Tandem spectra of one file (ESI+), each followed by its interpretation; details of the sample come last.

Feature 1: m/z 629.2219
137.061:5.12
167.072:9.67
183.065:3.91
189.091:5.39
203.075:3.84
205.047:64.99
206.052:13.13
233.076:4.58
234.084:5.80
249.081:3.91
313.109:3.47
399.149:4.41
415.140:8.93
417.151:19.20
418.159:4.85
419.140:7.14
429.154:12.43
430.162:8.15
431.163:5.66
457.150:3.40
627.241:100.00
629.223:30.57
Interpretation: Fragments with one fitting formula: 167.072 C9H11O3+, 137.061 C8H9O2+. Formula: undetermined. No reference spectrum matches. It comes off at 4.2 min.

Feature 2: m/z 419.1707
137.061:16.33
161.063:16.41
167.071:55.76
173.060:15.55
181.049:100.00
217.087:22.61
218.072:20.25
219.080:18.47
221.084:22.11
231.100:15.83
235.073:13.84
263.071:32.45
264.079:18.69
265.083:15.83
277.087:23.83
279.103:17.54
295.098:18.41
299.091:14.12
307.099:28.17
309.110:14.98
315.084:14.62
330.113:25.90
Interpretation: The ion is C22H27O8+. This scan alone may not settle the call. It comes off at 4.2 min.

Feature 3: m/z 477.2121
137.060:100.00 C8H9O2+
138.061:14.12
151.076:48.56 C9H11O2+
152.078:11.21
161.061:12.10 C10H9O2+
163.074:14.60
167.070:15.49 C9H11O3+
175.076:27.34 C11H11O2+
177.058:15.38
189.092:14.66 C12H13O2+
195.102:21.88 C11H15O3+
253.125:15.43
255.102:15.08 C16H15O3+
285.110:16.92
287.126:18.84
295.188:17.64
309.117:11.62
311.122:13.23
313.143:14.06
331.155:12.10 C19H23O5+
359.152:12.63 C20H23O6+
367.157:14.84 C22H23O5+
Interpretation: C25H33O9+; most likely C25H32O9 as [M+H]+. No structure assigned. It comes off at 4.1 min.

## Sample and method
Source given for the study: food metagenome
Mass spectrometer: maXis
Food category: food_source_plant
Material: Maple_syrup_100_maple
Extract: ethanol-water (19:1)
Setting: solid material, frozen
Method: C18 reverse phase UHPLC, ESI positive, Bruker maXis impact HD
Data set: GFOP - Food - Beverage - Data set 1
